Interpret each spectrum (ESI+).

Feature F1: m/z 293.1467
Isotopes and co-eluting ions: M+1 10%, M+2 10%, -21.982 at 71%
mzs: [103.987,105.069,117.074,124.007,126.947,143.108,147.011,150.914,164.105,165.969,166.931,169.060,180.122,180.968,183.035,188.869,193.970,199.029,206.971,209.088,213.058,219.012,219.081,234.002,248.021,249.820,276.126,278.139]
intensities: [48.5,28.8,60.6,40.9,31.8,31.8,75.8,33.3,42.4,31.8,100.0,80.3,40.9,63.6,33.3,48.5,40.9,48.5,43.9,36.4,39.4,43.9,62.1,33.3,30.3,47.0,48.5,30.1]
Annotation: Tentative composition C13H22N2NaO4+. A better scan would help confirm this. Much of the strong signal is not assigned to this ion. Eluted at 285 s. CE 15.

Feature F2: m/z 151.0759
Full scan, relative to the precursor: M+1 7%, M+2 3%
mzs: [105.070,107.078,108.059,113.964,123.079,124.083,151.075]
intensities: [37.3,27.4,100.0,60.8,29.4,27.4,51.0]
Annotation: Tentative composition C9H11O2+. Much of the strong signal is not assigned to this ion. Eluted at 301 s. CE 15.

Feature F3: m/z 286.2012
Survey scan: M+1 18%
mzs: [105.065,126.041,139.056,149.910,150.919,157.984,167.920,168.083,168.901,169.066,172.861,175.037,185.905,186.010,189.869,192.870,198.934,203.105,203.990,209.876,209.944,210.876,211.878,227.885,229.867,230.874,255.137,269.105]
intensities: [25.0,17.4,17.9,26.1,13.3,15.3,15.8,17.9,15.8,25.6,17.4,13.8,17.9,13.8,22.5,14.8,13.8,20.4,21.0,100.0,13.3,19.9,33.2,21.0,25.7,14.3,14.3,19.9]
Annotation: Tentative composition C15H28NO4+. A better scan would help confirm this. Much of the strong signal is not assigned to this ion. Eluted at 312 s. CE 15.

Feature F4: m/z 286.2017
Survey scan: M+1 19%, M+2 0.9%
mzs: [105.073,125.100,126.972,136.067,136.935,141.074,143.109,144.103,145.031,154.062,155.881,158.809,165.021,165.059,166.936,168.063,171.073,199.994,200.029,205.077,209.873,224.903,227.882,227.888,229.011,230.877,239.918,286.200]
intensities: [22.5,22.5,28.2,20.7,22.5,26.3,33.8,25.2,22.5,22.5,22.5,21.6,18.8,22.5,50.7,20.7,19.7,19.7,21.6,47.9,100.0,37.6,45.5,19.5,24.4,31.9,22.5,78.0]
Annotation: Tentative composition C15H28NO4+. A better scan would help confirm this. Much of the strong signal is not assigned to this ion. Eluted at 329 s. CE 15.

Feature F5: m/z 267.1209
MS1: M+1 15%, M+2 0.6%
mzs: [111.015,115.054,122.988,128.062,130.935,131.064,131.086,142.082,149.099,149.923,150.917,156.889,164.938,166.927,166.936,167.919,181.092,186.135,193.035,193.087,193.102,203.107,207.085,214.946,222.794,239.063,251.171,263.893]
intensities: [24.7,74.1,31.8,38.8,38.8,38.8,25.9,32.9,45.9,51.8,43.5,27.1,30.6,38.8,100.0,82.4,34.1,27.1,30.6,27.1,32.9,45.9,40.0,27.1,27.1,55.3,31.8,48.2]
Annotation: Tentative composition C14H19O5+. A better scan would help confirm this. Much of the strong signal is not assigned to this ion. Eluted at 337 s. CE 15.

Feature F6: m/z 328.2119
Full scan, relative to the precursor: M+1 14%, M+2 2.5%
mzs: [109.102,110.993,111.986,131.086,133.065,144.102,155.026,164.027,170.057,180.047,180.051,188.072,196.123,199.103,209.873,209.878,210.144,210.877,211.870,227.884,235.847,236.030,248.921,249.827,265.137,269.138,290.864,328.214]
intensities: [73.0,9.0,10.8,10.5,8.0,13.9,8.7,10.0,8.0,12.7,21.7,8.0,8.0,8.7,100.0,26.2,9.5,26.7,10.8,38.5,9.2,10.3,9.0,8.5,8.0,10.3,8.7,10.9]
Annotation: Tentative composition C17H30NO5+. This ion alone may not settle the call. Much of the strong signal is not assigned to this ion. Eluted at 337 s. CE 15.

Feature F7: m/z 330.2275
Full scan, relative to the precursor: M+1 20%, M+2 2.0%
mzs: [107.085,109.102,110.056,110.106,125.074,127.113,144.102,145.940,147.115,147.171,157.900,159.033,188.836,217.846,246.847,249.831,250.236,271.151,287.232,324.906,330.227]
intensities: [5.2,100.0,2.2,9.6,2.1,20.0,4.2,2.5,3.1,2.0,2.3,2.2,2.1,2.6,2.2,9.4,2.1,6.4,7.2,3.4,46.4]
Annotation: Tentative composition C17H32NO5+. Eluted at 339 s. CE 15.
Peak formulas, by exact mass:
m/z 107.085 C8H11+
m/z 109.102 C8H13+
m/z 127.113 C8H15O+
m/z 144.102 C7H14NO2+
m/z 330.227 precursor

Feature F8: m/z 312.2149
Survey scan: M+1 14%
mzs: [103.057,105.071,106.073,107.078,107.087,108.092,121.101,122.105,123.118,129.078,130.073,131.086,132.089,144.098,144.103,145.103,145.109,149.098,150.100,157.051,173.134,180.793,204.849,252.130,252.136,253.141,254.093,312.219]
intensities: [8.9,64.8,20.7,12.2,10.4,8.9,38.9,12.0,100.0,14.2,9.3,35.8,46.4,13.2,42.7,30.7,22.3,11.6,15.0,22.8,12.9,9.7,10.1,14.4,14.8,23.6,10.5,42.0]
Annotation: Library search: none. No confident formula. Losses from the precursor: C3H9N to 253.141. Small ions: 144.103 C7H14NO2+, 123.118 C9H15+, 121.101 C9H13+, 107.087 C8H11+, 105.071 C8H9+. Eluted at 364 s. CE 15.

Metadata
Acquired on: Waters SYNAPT G2-S
